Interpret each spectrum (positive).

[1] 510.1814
97.028 : 100.0 (C5H5O2+), 113.142 : 5.3, 128.840 : 5.2, 177.840 : 4.6, 181.049 : 48.9 (C9H9O4+), 185.081 : 7.7 (C9H13O4+), 206.759 : 5.1, 211.060 : 94.4 (C10H11O5+), 221.081 : 11.3 (C12H13O4+), 249.077 : 8.0 (C13H13O5+), 277.069 : 9.3 (C14H13O6+), 377.359 : 5.4
-> Tentatively COc1cc(C(=O)OCC2(O)COC(OCC3OC(O)C(O)C(O)C3O)C2O)cc(OC)c1O or a related isomer (C20H28O14, [M+NH4]+). (p = 0.51). Retention 333 s.
Possible structures for C20H28O14 [M+NH4]+ (probability): 41% COc1cc(C(=O)OCC2(O)COC(OCC3OC(O)C(O)C(O)C3O)C2O)cc(OC)c1O | 59% something else

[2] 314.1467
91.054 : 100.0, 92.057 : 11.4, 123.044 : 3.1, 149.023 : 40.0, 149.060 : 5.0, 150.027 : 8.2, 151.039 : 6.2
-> Tentatively Benzyl butyl phthalate, CCCCOC(=O)c1ccccc1C(=O)OCc1ccccc1 or a related isomer (C19H20O4, [M+H]+). Likely class: Benzene and substituted derivatives. What was isolated is the M+1 isotope of that ion. (p = 0.52). Retention 302 s.

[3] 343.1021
75.026 : 14.9, 81.033 : 6.7 (C5H5O+), 105.034 : 16.3 (C7H5O+), 121.921 : 3.4, 123.044 : 15.3 (C7H7O2+), 151.039 : 8.1 (C8H7O3+), 163.002 : 3.3, 163.075 : 23.2 (C10H11O2+), 168.875 : 3.8, 177.784 : 3.7, 181.049 : 100.0 (C9H9O4+), 233.043 : 4.3 (C12H9O5+), 238.996 : 3.7, 261.935 : 3.9, 302.144 : 4.9, 311.038 : 3.6, 325.093 : 4.9 (C15H17O8+ (loss of H2O)), 327.077 : 6.1
-> Best ion formula, uncertain: C15H19O9+. (p = 0.72). Retention 311 s.
Possible structures for C15H20O10 [M+H-H2O]+ (probability): 40% COc1cc(C(=O)OCC2OC(O)C(O)C(O)C2O)cc(OC)c1O | 60% something else

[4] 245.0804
111.044 : 13.4 (C6H7O2+), 139.039 : 85.7 (C7H7O3+), 153.070 : 3.1, 156.042 : 100.0, 169.049 : 16.0 (C8H9O4+ (loss of C6H4)), 171.065 : 38.8, 181.065 : 26.1 (C13H9O+ (loss of CH2O2 + H2O)), 193.086 : 4.2, 199.076 : 21.2 (C13H11O2+ (loss of CH2O2)), 227.071 : 6.9 (C14H11O3+ (loss of H2O)), 245.079 : 4.2 (C14H13O4+ precursor)
-> Likely piceatannol, Oc1cc(O)cc(C=Cc2ccc(O)c(O)c2)c1 (C14H12O4, [M+H]+). (p = 0.88). Retention 313 s.
Possible structures for C14H12O4 [M+H]+ (probability): 88% piceatannol, Oc1cc(O)cc(C=Cc2ccc(O)c(O)c2)c1 | 12% something else

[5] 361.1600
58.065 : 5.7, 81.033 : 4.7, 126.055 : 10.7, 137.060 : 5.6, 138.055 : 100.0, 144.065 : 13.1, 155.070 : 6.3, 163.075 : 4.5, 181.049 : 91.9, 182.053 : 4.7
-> Fragments with one fitting formula: 144.065 C6H10NO3+, 58.065 C3H8N+. Candidate ion formulas, none certain: C15H25N2O8+ (score 0.16, explains 94%). Retention 303 s.

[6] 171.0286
107.007 : 6.2, 107.085 : 3.1, 116.012 : 8.0, 128.951 : 5.7, 130.966 : 10.8, 139.002 : 19.9, 157.013 : 100.0 (C6H5O5+ (loss of CH2)), 158.016 : 4.6, 171.029 : 51.7 (C7H7O5+ precursor)
-> C7H7O5+; most likely C7H6O5 as [M+H]+. No structure assigned. (p = 0.82). Retention 321 s.
Possible structures for C7H6O5 [M+H]+ (probability): 7% methyl furo[3,4-d][1,3]dioxole-4-carboxylate, COC(=O)c1occ2c1OCO2 | 3% COC(=O)c1c(O)occc1=O (in silico) | 90% something else

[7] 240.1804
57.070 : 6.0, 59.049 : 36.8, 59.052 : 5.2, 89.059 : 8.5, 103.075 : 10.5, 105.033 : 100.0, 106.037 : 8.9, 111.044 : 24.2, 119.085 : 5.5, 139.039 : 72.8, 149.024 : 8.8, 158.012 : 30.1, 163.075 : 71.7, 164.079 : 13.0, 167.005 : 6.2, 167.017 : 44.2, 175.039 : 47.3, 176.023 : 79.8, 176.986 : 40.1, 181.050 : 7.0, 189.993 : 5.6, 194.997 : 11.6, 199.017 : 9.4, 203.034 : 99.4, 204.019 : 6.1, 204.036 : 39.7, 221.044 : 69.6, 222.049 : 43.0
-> Best ion formula, uncertain: C10H26NO5+. Much of the strong signal is not assigned to this ion. Retention 333 s.

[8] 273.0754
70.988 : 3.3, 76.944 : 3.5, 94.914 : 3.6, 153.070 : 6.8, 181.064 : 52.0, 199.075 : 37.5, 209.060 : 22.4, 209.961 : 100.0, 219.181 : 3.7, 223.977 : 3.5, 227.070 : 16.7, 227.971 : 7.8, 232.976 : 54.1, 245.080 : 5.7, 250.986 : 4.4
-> C15H13O5+; most likely C15H12O5 as [M+H]+. No structure assigned. Much of the strong signal is not assigned to this ion. Retention 301 s.

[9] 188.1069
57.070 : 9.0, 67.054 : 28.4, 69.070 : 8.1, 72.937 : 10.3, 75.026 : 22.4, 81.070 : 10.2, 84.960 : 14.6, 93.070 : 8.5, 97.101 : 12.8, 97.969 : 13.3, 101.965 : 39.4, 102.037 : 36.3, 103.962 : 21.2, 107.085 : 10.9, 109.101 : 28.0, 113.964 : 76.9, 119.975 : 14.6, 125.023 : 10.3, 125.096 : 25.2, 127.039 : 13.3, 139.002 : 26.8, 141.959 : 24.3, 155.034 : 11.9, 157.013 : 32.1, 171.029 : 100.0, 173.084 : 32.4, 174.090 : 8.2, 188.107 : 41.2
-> Fragments with one fitting formula: 109.101 C8H13+, 107.085 C8H11+, 93.070 C7H9+, 81.070 C6H9+, 69.070 C5H9+, 67.054 C5H7+. Retention 318 s.

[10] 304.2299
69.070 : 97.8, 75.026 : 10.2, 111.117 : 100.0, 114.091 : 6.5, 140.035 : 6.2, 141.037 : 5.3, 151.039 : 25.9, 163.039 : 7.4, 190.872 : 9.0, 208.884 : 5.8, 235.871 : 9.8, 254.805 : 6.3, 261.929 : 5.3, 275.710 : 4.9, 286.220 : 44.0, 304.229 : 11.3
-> Losses from the precursor: H2O to 286.220. Fragments with one fitting formula: 111.117 C8H15+, 69.070 C5H9+. Candidate ion formulas, none certain: C16H34NO2S+ (score 0.24, explains 57%). Retention 283 s.

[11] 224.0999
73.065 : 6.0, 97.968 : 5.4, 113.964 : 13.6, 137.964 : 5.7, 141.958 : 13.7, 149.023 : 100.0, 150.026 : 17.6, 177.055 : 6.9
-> Likely Diethyl phthalate, CCOC(=O)c1ccccc1C(=O)OCC (C12H14O4, [M+H]+). Likely class: Benzene and substituted derivatives. What was isolated is the M+1 isotope of that ion. (p = 0.89). Retention 288 s.

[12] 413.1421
60.995 : 3.4, 90.119 : 4.4, 109.925 : 4.2, 120.066 : 7.0 (C4H10NO3+), 136.062 : 100.0, 147.825 : 4.1, 162.041 : 83.7, 281.099 : 29.1 (C10H13N6O4+)
-> [M+H]+ of C15H20N6O8; best candidate, uncertain: N6-Threonylcarbamoyladenosine, CC(O)C(NC(=O)Nc1ncnc2c1ncn2C1OC(CO)C(O)C1O)C(=O)O. Likely class: Purine nucleosides. (p = 0.50). Retention 300 s.
Possible structures for C15H20N6O8 [M+H]+ (probability): 50% N6-Threonylcarbamoyladenosine, CC(O)C(NC(=O)Nc1ncnc2c1ncn2C1OC(CO)C(O)C1O)C(=O)O | 50% something else

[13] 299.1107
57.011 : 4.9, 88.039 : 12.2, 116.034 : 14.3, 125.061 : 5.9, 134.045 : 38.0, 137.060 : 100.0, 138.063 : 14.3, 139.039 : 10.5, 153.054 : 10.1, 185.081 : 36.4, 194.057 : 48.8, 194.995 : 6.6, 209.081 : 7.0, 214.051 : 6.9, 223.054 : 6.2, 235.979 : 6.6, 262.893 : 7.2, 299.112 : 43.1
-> Losses from the precursor: C6H10O4 to 153.054, C6H10O5 to 137.060. Fragments with one fitting formula: 125.061 C7H9O2+, 116.034 C4H6NO3+, 88.039 C3H6NO2+. Retention 325 s.

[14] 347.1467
75.026 : 72.1, 76.025 : 4.6, 93.036 : 8.3, 98.060 : 4.9 (C5H8NO+), 117.073 : 10.9, 126.055 : 11.7 (C6H8NO2+), 138.055 : 100.0 (C7H8NO2+), 144.065 : 14.3 (C6H10NO3+), 151.039 : 14.1 (C8H7O3+), 153.054 : 24.7 (C8H9O3+), 185.081 : 51.6 (C9H13O4+), 272.104 : 6.1, 286.219 : 38.6, 287.223 : 12.8, 304.230 : 18.6, 305.233 : 4.9
-> Best ion formula, uncertain: C14H23N2O8+. (p = 0.58). Retention 271 s.
Possible structures for C14H24N2O9 [M+H-H2O]+ (probability): 11% (NAM)-A, CC(=O)NC1C(O)OC(CO)C(O)C1OC(C)C(=O)NC(C)C(=O)O | 89% something else

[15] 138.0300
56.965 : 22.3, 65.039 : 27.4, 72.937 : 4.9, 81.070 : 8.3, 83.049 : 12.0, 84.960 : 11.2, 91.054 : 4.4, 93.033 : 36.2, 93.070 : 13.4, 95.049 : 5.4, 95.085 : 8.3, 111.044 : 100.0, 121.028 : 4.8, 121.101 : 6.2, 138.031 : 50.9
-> Fragments with one fitting formula: 65.039 C5H5+. Retention 299 s.

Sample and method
The study covers: Bacteria, Fungi
Instrument: Q Exactive Plus
Preparation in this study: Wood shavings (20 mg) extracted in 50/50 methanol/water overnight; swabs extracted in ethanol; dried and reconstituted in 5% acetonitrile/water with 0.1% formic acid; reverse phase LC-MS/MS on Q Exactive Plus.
Sample: extract: 50% methanol soak; material: wood shavings extract; method: reverse phase LC-MS/MS, Q Exactive Plus
Study: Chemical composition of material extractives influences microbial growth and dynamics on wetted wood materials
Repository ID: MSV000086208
